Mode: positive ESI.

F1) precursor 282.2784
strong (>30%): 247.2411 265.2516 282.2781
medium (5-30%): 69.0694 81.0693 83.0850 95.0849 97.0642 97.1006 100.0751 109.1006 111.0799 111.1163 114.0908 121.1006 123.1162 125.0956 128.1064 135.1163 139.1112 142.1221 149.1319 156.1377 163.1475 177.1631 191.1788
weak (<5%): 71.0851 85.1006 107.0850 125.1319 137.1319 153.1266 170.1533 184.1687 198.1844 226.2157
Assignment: Main product ions: 265.2516 C18H33O+, 247.2411 C18H31+. A weak lead: FA 18:1 amide, C18H35NO, [M+H]+. Estimated probability 0.53. Observed at 10.7 min.

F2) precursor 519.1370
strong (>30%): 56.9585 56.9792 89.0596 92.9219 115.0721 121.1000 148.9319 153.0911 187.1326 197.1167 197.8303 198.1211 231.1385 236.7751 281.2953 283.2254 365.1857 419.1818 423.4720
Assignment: Reads as siloxane background ion. A better scan would help confirm this. Estimated probability 0.93. Observed at 10.8 min.

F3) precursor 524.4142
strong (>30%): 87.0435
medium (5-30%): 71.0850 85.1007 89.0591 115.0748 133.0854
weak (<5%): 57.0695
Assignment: Best ion formula, uncertain: C27H58NO8+. Another ion of the same compound would help confirm this. Estimated probability 0.62. Observed at 10.8 min.

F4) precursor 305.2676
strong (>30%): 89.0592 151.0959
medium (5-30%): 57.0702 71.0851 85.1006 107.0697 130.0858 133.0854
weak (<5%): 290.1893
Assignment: [M+H]+ of C17H36O4; probably 2-[2-(2-undecoxyethoxy)ethoxy]ethanol, CCCCCCCCCCCOCCOCCOCCO or a near isomer. Likely class: Organooxygen compounds. Estimated probability 0.71. Observed at 10.9 min.
Ranked candidates for C17H36O4 [M+H]+: 71% 2-[2-(2-undecoxyethoxy)ethoxy]ethanol, CCCCCCCCCCCOCCOCCOCCO; 4% 2-[2-[2-(2-methyldecoxy)ethoxy]ethoxy]ethanol, CCCCCCCCC(C)COCCOCCOCCO; 25% none of these

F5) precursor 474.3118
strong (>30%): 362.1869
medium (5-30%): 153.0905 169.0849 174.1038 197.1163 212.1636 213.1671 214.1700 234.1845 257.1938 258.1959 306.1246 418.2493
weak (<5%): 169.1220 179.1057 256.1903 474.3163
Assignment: Best ion formula, uncertain: C28H45NO3P+. Likely class: Benzene and substituted derivatives. A better scan would help confirm this. Estimated probability 0.71. Observed at 10.9 min.
Ranked candidates for C28H44NO3P [M+H]+: 11% CC(C)(C)c1ccc(OP(N)(=O)Oc2ccc(C(C)(C)C)cc2C(C)(C)C)c(C(C)(C)C)c1 (in silico); 89% none of these

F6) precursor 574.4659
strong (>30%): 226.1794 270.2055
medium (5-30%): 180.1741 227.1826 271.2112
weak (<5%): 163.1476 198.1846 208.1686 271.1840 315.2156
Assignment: Best ion formula, uncertain: C32H64NO7+. Estimated probability 0.51. Observed at 11.0 min.

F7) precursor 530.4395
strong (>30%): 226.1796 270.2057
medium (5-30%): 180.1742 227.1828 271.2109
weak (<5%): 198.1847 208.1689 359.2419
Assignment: Ion C30H60NO6+, likely [M+H]+ of C30H59NO6; structure open. Estimated probability 0.80. Observed at 11.0 min.

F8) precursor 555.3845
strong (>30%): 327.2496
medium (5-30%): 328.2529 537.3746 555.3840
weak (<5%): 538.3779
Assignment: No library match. No formula scored well. Observed at 11.6 min.

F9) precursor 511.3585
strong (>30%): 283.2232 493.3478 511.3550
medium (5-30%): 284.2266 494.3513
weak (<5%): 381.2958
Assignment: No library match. Formula candidates: C27H52NaO7+ (79% of fragment height). If right, neutral C27H52O7, [M+Na]+. Assuming C27H52NaO7+: main product ions: 493.3478 C27H50NaO6+, 381.2958 C21H42NaO4+, 283.2232 C15H32NaO3+. Neutral losses: H2O to 493.3478. Observed at 11.6 min.

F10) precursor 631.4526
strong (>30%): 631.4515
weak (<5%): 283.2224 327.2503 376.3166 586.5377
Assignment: Best ion formula, uncertain: C36H64NaO7+. Estimated probability 0.51. Observed at 11.7 min.

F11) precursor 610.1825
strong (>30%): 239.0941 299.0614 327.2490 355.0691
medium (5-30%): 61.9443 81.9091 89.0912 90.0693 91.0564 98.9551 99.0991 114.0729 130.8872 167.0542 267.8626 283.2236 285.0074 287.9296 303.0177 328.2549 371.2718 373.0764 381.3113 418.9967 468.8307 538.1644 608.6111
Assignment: Reads as siloxane background ion. A better scan would help confirm this. Estimated probability 0.93. Observed at 11.7 min.

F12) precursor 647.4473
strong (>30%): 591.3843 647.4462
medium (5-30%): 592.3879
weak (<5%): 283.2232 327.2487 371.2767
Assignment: Assigned ions: 591.3843 C32H56NaO8+, 371.2767 C21H39O5+, 327.2487 C17H36NaO4+. Ion C36H64NaO8+, likely [M+Na]+ of C36H64O8; structure open. Estimated probability 0.72. Observed at 11.8 min.

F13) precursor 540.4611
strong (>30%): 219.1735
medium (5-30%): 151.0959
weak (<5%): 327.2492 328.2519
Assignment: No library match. Formula candidates: C32H62NO5+ (66% of fragment height). Assuming C32H62NO5+: peaks explained: 219.1735 C15H23O+, 151.0959 C6H15O4+. Observed at 11.9 min.

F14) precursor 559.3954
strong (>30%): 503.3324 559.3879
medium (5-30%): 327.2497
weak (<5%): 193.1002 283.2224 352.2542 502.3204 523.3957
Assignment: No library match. Formula candidates: C32H56NaO6+ (71% of fragment height). Neutral losses: C4H8 to 503.3324. Observed at 12.0 min.

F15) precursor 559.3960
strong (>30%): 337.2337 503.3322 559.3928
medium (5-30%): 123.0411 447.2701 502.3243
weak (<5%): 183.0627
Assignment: Fragments: 503.3322 C28H48NaO6+, 337.2337 C18H34NaO4+, 123.0411 C5H8NaO2+. Ion C32H56NaO6+, likely [M+Na]+ of C32H56O6; structure open. Estimated probability 0.76. Observed at 12.4 min.

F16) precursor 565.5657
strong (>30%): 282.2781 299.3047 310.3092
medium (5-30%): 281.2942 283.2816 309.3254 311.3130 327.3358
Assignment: Main product ions: 310.3092 C20H40NO+, 299.3047 C18H39N2O+, 282.2781 C18H36NO+. [M+H]+ of C36H72N2O2; probably N-[2-(hexadecanoylamino)ethyl]octadecanamide, CCCCCCCCCCCCCCCCCC(=O)NCCNC(=O)CCCCCCCCCCCCCCC or a near isomer. Likely class: Fatty Acyls. Estimated probability 0.73. Observed at 12.5 min.
Ranked candidates for C36H72N2O2 [M+H]+: 73% N-[2-(hexadecanoylamino)ethyl]octadecanamide, CCCCCCCCCCCCCCCCCC(=O)NCCNC(=O)CCCCCCCCCCCCCCC; 27% none of these

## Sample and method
Source given for the study: environmental samples
Acquired on: Q Exactive
Sample: setting: GOSHIP cruise, Pacific, deep water (>500 m); material: deep seawater dissolved organic matter
Study: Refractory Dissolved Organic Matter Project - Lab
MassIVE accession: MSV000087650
